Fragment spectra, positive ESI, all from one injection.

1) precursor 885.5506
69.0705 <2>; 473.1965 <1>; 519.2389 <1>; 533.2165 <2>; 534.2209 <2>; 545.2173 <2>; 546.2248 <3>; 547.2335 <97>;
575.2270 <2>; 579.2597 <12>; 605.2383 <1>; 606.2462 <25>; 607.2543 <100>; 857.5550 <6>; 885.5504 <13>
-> Assigned ions: 857.5550 C54H73N4O5+, 607.2543 C35H35N4O6+, 579.2597 C34H35N4O5+, 547.2335 C33H31N4O4+. [M+H]+ of C55H72N4O6; a weak lead is Pheophytin-b, C=Cc1c(C)c2cc3nc(c4c5[nH]c(cc6nc(cc1[nH]2)C(C=O)=C6CC)c(C)c5C(=O)C4C(=O)OC)C(CCC(=O)OCC=C(C)CCCC(C)CCCC(C)CCCC(C)C)C3C or something close to it. Class: Tetrapyrroles and derivatives. Estimated probability 0.67. RT = 7.7 min.
Ranked candidates for C55H72N4O6 [M+H]+: 67% Pheophytin-b, C=Cc1c(C)c2cc3nc(c4c5[nH]c(cc6nc(cc1[nH]2)C(C=O)=C6CC)c(C)c5C(=O)C4C(=O)OC)C(CCC(=O)OCC=C(C)CCCC(C)CCCC(C)CCCC(C)C)C3C; 33% something else

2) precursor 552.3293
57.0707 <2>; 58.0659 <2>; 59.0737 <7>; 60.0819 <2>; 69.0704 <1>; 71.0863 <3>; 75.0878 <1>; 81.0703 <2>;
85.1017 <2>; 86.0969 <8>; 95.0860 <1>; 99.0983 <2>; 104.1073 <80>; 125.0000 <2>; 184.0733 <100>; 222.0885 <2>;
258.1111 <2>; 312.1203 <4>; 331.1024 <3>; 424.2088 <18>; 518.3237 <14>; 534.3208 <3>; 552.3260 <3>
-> Peaks explained: 424.2088 C18H35NO8P+, 184.0733 C5H15NO4P+, 104.1073 C5H14NO+, 86.0969 C5H12N+. A weak lead: LPC 18:2;O2, C26H50NO9P, [M+H]+. Estimated probability 0.89. RT = 7.1 min

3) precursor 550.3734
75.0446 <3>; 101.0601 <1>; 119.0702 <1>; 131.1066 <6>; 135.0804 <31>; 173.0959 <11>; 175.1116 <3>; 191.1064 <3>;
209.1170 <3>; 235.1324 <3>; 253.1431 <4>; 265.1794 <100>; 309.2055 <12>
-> [M+NH4]+ of C31H48O7; best candidate, uncertain: CCCCOCCOCC(O)COc1ccc(C(C)(C)c2ccc(OCC(O)COCCCC)cc2)cc1. Class: Benzene and substituted derivatives. Estimated probability 0.65. RT = 8.4 min.
Ranked candidates for C31H48O7 [M+NH4]+: 65% CCCCOCCOCC(O)COc1ccc(C(C)(C)c2ccc(OCC(O)COCCCC)cc2)cc1; 3% CC(C)COCCOCC(O)COc1ccc(C(C)(C)c2ccc(OCC(O)COCC(C)C)cc2)cc1 (in silico); 32% something else

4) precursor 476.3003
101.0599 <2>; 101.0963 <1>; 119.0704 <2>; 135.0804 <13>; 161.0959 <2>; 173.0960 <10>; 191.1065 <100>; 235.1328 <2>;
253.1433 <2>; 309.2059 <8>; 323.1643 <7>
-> Likely CCCCOCCOCC(O)COc1ccc(C(C)(C)c2ccc(OCC3CO3)cc2)cc1 (C27H38O6, [M+NH4]+). Class: Benzene and substituted derivatives. Estimated probability 0.78. RT = 8.1 min.
Ranked candidates for C27H38O6 [M+NH4]+: 78% CCCCOCCOCC(O)COc1ccc(C(C)(C)c2ccc(OCC3CO3)cc2)cc1; 22% something else

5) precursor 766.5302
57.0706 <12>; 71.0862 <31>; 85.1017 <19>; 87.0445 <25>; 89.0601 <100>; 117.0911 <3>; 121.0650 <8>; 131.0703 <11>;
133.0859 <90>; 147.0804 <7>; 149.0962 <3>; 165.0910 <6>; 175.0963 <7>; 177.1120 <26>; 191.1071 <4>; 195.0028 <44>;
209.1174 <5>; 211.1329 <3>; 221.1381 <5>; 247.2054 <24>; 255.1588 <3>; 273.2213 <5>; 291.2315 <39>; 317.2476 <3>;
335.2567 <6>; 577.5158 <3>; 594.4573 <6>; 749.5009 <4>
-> Fragments: 291.2315 C19H31O2+, 133.0859 C6H13O3+, 89.0601 C4H9O2+. [M+NH4]+ of C39H72O13; a weak lead is CCCCCCCCCc1ccc(OCCOCCOCCOCCOCCOCCOCCOCCOCCOCCOCCOCCO)cc1 or something close to it. Estimated probability 0.52. RT = 8.4 min.
Ranked candidates for C39H72O13 [M+NH4]+: 33% CCCCCCCCCc1ccc(OCCOCCOCCOCCOCCOCCOCCOCCOCCOCCOCCOCCO)cc1; 4% CCCCCCC(C)(C)c1ccc(OCCOCCOCCOCCOCCOCCOCCOCCOCCOCCOCCOCCO)cc1; 63% something else

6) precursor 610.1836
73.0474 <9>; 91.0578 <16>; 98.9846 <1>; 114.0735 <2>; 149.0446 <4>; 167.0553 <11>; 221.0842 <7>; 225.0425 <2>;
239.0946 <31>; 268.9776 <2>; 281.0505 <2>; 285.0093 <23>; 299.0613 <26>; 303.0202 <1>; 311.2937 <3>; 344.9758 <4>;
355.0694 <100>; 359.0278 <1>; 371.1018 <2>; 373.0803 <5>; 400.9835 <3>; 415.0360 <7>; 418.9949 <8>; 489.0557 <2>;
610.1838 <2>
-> Likely siloxane background ion. Estimated probability 0.95. RT = 8.3 min

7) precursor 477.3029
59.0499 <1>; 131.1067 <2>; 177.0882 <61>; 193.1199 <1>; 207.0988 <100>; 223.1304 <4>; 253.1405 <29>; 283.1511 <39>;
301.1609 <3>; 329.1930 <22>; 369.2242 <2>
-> No formula scored well. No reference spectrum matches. RT = 7.8 min

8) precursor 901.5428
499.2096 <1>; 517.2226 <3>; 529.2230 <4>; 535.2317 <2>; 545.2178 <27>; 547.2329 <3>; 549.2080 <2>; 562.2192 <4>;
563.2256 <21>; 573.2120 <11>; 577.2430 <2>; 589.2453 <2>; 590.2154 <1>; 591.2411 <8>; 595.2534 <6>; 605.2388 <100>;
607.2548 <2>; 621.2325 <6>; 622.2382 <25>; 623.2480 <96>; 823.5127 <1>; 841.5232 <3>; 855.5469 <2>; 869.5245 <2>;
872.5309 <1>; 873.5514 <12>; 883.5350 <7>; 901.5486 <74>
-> Peaks explained: 883.5350 C55H71N4O6+, 873.5514 C54H73N4O6+, 623.2480 C35H35N4O7+, 605.2388 C35H33N4O6+, 573.2120 C34H29N4O5+, 545.2178 C33H29N4O4+. Best ion formula, uncertain: C55H73N4O7+. Estimated probability 0.64. RT = 8.3 min.
Ranked candidates for C55H72N4O7 [M+H]+: 50% C=CC1=C(C)C2=NC1=CC1=NC(=C(CC)C1=CO)C=c1[nH]c3c(c1C)C(=O)C(O)(C(=O)OC)C=3C1=NC(=C2)C(C)C1CCC(=O)OCC=C(C)CCCC(C)CCCC(C)CCCC(C)C; 50% something else

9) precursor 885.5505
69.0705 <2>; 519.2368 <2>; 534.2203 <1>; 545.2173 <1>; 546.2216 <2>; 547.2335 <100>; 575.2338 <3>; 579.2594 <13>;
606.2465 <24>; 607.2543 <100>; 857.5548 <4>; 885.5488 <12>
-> Fragment formulas: 857.5548 C54H73N4O5+, 607.2543 C35H35N4O6+, 579.2594 C34H35N4O5+, 547.2335 C33H31N4O4+. [M+H]+ of C55H72N4O6; a weak lead is Pheophytin-b, C=Cc1c(C)c2cc3nc(c4c5[nH]c(cc6nc(cc1[nH]2)C(C=O)=C6CC)c(C)c5C(=O)C4C(=O)OC)C(CCC(=O)OCC=C(C)CCCC(C)CCCC(C)CCCC(C)C)C3C or something close to it. Class: Tetrapyrroles and derivatives. Estimated probability 0.67. RT = 8.3 min.
Ranked candidates for C55H72N4O6 [M+H]+: 67% Pheophytin-b, C=Cc1c(C)c2cc3nc(c4c5[nH]c(cc6nc(cc1[nH]2)C(C=O)=C6CC)c(C)c5C(=O)C4C(=O)OC)C(CCC(=O)OCC=C(C)CCCC(C)CCCC(C)CCCC(C)C)C3C; 33% something else

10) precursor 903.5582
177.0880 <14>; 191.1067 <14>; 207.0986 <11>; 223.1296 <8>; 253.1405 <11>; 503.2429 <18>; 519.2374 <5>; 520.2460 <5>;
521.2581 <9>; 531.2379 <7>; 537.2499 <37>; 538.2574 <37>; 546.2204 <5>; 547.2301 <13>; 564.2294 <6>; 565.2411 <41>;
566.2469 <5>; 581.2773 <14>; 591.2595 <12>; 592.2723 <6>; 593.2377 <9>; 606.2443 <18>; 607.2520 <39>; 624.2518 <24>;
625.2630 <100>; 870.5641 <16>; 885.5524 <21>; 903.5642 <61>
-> Assigned ions: 885.5524 C55H73N4O6+, 625.2630 C35H37N4O7+, 607.2520 C35H35N4O6+, 581.2773 C34H37N4O5+, 537.2499 C32H33N4O4+, 191.1067 C12H15O2+. [M+H]+ of C55H74N4O7; a weak lead is C=Cc1c(C)c2cc3nc(c4c5nc(cc6[nH]c(cc1[nH]2)c(C)c6CC)C(C)=C5C(=O)OC4(O)C(=O)OC)C(CCC(=O)OCC=C(C)CCCC(C)CCCC(C)CCCC(C)C)C3C or something close to it. Estimated probability 0.60. RT = 8.3 min.
Ranked candidates for C55H74N4O7 [M+H]+: 60% C=Cc1c(C)c2cc3nc(c4c5nc(cc6[nH]c(cc1[nH]2)c(C)c6CC)C(C)=C5C(=O)OC4(O)C(=O)OC)C(CCC(=O)OCC=C(C)CCCC(C)CCCC(C)CCCC(C)C)C3C; 40% something else

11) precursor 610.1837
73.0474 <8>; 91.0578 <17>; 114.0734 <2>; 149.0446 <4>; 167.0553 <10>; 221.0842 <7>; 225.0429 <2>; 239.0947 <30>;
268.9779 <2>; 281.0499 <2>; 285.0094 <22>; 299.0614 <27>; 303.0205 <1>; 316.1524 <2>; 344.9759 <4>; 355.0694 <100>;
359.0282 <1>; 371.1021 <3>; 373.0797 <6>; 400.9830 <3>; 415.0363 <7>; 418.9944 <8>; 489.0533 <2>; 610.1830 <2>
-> Likely siloxane background ion. Estimated probability 0.95. RT = 7.9 min

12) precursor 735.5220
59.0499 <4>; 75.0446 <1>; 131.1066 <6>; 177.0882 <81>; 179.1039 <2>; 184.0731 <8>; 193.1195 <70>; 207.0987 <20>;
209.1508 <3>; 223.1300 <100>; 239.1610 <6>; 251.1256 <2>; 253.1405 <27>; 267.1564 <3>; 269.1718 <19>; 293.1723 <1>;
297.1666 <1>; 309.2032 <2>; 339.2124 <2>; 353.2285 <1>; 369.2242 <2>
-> Candidate ion formulas, none certain: C37H76NaO12+ (100% of fragment height). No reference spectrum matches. RT = 7.9 min

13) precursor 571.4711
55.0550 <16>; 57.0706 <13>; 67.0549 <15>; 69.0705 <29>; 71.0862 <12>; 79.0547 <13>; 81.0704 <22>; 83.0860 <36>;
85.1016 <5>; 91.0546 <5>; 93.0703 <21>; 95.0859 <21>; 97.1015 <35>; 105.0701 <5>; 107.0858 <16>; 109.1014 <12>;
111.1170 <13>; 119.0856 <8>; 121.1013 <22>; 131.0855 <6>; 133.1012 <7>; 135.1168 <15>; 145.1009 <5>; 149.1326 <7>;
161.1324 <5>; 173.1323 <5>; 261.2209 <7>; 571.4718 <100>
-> Fragments: 97.1015 C7H13+, 83.0860 C6H11+, 69.0705 C5H9+. Best ion formula, uncertain: C37H63O4+. RT = 8.3 min

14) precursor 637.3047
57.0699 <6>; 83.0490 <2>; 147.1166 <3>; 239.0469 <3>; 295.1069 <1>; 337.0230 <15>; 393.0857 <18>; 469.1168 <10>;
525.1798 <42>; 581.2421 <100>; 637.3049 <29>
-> Losses from the precursor: C4H8 to 581.2421. C37H41N4O6+; most likely C37H40N4O6 as [M+H]+. No structure assigned. A better scan would help confirm this. Estimated probability 0.77. RT = 8.2 min.
Ranked candidates for C37H40N4O6 [M+H]+: 19% C=Cc1c(C)c2cc3nc(c(CC(=O)OC)c4nc(cc5[nH]c(cc1[nH]2)c(C)c5CC)C(C)=C4C(=O)OC)C(=CCC(=O)OC)C3C; 81% something else

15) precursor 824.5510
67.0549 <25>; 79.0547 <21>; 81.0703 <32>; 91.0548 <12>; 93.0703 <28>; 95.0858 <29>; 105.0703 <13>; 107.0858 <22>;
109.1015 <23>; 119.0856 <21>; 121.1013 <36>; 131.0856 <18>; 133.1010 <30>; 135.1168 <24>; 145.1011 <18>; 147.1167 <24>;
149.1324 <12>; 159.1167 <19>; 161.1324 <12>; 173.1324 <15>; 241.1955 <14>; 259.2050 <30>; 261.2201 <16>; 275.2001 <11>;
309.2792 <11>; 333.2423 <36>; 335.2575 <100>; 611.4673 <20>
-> Best ion formula, uncertain: C45H78NO12+. This ion alone may not settle the call. Estimated probability 0.81. RT = 8.4 min

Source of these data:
Organism: Pycnanthemum tenuifolium
Instrument: Orbitrap Fusion
Setting: botanical garden, adult live plants
Material: flower
Data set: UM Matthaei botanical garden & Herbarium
